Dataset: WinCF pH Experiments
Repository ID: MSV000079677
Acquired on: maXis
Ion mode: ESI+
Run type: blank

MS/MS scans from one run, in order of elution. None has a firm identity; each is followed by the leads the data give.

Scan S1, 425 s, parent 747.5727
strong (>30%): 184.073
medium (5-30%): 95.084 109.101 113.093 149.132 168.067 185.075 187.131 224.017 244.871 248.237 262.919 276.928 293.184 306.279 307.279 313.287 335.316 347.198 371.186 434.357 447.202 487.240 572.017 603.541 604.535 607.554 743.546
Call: Fragments with one fitting formula: 149.132 C11H17+, 109.101 C8H13+. No confident formula. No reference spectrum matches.

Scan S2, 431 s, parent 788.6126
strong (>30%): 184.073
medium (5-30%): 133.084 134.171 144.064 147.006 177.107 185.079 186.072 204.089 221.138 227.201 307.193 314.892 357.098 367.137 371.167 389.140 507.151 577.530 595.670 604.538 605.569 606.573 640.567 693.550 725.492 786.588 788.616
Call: C44H87NO8P+; most likely C44H86NO8P as [M+H]+. No structure assigned.
Peak formulas, by exact mass: 147.006 = CH8O6P+; 227.201 = C14H27O2+; 605.569 = C43H73O+; 640.567 = C42H74NO3+; 788.616 = C44H87NO8P+ precursor

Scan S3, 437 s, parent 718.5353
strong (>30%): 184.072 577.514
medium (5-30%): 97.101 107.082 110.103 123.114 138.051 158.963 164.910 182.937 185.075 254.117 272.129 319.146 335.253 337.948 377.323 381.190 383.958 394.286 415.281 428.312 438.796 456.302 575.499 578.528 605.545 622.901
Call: Tentative composition C39H77NO8P+.
Peak formulas, by exact mass: 97.101 = C7H13+; 254.117 = C16H16NO2+; 272.129 = C16H18NO3+; 415.281 = C19H44O7P+; 428.312 = C20H47NO6P+; 456.302 = C25H45O5P+•; 575.499 = C37H67O4+; 578.528 = C33H73NO4P+

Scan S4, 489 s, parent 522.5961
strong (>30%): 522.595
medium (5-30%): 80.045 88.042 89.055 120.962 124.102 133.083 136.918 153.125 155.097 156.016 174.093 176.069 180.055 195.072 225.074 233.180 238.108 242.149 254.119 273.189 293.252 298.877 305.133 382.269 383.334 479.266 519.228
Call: Tentative composition C36H76N+. This scan alone may not settle the call. Some main peaks are unassigned, so the spectrum may be mixed.

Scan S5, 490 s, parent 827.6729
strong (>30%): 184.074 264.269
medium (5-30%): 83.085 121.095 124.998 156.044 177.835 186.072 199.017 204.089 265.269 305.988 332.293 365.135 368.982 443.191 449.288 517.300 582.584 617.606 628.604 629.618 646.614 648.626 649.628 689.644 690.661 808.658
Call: Fragments with one fitting formula: 83.085 C6H11+. No confident formula. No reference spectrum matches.

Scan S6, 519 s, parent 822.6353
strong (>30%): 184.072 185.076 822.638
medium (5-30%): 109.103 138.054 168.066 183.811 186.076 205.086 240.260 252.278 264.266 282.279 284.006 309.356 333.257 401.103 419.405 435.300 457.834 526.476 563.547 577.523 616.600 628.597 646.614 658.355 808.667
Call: Tentative composition C48H89NO7P+. This scan alone may not settle the call.

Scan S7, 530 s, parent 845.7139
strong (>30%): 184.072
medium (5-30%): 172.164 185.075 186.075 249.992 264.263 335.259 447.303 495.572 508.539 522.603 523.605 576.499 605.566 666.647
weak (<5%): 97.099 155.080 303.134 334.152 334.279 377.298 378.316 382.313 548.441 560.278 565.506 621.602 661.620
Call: A weak lead: PC O-40:2, C48H94NO7P, [M+NH4]+. This scan alone may not settle the call.
Peak formulas, by exact mass: 378.316 = C27H40N+; 548.441 = C30H63NO5P+; 565.506 = C31H70N2O4P+; 661.620 = C42H81N2O3+

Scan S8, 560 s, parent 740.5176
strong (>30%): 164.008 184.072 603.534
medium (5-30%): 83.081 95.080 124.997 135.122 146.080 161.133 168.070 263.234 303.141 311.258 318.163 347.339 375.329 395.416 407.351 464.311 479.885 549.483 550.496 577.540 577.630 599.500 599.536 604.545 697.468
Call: Tentative composition C41H75NO8P+. This scan alone may not settle the call.
Peak formulas, by exact mass: 161.133 = C12H17+; 311.258 = C19H35O3+; 407.351 = C26H47O3+; 464.311 = C23H47NO6P+; 599.500 = C39H67O4+; 599.536 = C40H71O3+; 603.534 = C39H71O4+; 697.468 = C38H68NO8P+•
